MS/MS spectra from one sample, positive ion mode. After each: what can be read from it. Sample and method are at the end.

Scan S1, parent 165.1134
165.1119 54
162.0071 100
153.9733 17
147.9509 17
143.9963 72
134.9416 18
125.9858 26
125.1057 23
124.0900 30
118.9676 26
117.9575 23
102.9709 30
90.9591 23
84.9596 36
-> Best ion formula, uncertain: C8H13N4+. A better scan would help confirm this. Much of the strong signal is not assigned to this ion. It comes off at 598 s.

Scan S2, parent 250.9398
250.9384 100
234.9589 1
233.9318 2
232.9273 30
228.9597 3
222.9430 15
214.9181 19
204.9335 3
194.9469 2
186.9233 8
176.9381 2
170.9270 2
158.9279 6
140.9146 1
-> Reads as inorganic or metal-containing ion. It comes off at 599 s.

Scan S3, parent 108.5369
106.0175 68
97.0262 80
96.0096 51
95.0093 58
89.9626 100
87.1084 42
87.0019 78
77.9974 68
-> Reads as inorganic or metal-containing ion. A better scan would help confirm this. It comes off at 600 s.

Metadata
Organism or sample type: Homo sapiens
MS platform: maXis
Method: C18 reverse phase, ESI positive, maXis
Material: facial skin swab
Extract: ethanol-water 1:1
Clinical group: healthy
Project: Shiseido skin samples
